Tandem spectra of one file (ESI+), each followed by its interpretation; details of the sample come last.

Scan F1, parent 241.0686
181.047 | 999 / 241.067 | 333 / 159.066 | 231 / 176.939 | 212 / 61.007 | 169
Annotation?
[M+Na]+ of C9H14O6; best candidate, uncertain: triacetin, CC(=O)OCC(COC(C)=O)OC(C)=O. Elutes at 3.9 min.
Possible structures for C9H14O6 [M+Na]+ (probability): triacetin, CC(=O)OCC(COC(C)=O)OC(C)=O 0.60; dimethyl 3-acetyloxypentanedioate, COC(=O)CC(CC(=O)OC)OC(C)=O 0.03; not listed 0.37
Peak assignments: 159.066 C7H11O4+ (C2H3NaO2 lost); 181.047 C7H10NaO4+ (C2H4O2 lost); 241.067 C9H14NaO6+ (precursor)

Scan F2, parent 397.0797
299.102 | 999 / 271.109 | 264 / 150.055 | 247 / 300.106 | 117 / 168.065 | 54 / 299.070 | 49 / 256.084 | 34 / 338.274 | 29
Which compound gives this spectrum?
Precursor loses H3PO4 to 299.102. Formula: undetermined. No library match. Elutes at 0.5 min.

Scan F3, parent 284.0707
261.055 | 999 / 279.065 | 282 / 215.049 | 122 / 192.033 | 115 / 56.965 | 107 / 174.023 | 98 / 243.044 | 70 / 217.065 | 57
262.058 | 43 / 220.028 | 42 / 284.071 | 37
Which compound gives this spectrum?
Reads as metal adduct ion. Elutes at 3.0 min.

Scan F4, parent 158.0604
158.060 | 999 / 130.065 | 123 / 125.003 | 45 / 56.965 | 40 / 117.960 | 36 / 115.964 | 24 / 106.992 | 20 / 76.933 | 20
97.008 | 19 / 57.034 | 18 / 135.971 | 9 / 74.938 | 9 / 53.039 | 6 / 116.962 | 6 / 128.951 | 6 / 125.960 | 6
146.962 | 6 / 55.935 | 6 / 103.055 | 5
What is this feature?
Likely formula C10H7NO ([M+H]+, ion C10H8NO+). Elutes at 1.8 min.

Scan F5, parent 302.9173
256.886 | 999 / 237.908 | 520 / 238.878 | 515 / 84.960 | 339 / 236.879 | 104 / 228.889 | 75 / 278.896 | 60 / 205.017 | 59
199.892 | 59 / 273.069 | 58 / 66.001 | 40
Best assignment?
Reads as inorganic or metal-containing ion. Elutes at 12.1 min.

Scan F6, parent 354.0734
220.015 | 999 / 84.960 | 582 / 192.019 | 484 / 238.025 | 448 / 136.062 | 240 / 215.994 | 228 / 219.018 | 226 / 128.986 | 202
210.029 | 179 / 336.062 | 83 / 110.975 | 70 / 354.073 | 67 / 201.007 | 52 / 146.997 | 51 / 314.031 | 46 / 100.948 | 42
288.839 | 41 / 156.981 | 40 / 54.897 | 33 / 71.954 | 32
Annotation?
Precursor loses C6H10O5 to 192.019. Formula: undetermined. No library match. Elutes at 0.5 min.

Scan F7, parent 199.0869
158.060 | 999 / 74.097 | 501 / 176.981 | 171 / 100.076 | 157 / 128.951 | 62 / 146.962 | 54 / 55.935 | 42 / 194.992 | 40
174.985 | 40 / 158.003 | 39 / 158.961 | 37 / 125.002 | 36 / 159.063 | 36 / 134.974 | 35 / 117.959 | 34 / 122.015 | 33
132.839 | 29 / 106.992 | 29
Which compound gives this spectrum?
Best ion formula, uncertain: C12H11N2O+. Elutes at 1.9 min.
Peak assignments: 158.060 C10H8NO+ (C2H3N lost)

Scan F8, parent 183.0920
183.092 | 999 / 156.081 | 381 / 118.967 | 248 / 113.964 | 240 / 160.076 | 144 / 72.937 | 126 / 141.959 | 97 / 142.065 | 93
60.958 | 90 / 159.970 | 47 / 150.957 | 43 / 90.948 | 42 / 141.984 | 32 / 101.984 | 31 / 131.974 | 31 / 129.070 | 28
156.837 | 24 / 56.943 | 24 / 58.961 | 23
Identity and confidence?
Likely formula C12H10N2 ([M+H]+, ion C12H11N2+). Elutes at 3.0 min.

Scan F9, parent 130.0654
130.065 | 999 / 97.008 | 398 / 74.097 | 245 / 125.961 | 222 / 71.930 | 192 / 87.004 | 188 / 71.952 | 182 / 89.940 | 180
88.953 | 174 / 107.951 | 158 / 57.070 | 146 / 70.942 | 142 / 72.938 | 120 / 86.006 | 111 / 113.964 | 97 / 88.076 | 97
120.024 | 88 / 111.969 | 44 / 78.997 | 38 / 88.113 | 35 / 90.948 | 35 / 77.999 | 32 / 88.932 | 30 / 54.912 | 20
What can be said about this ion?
Best ion formula, uncertain: C9H8N+. Much of the strong signal is not assigned to this ion. Elutes at 2.1 min.

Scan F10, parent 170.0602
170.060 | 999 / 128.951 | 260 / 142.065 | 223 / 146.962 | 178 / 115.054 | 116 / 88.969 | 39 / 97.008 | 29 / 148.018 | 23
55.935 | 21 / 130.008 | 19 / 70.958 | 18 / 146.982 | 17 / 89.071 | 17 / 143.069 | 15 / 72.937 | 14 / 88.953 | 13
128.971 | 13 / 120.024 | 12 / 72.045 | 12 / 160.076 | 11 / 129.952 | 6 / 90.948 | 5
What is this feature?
Ion formula C11H8NO+; adduct and structure open. Possibly formed in the source. Elutes at 3.0 min.

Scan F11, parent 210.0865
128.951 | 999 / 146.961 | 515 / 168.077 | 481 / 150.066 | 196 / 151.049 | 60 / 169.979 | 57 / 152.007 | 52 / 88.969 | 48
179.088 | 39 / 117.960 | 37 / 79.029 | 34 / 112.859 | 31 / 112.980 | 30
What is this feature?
Precursor loses C2H4O2 to 150.066. Formula: undetermined. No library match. Elutes at 9.4 min.

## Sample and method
MS platform: Q Exactive
This injection: material: Sigma chemical standard mixture; method: C18 reversed-phase UHPLC, Q Exactive, LC-MS/MS; run type: standard
Data set: ONR - Primary - Standards
Keywords: metabolomics, ONR, SEED, Standards
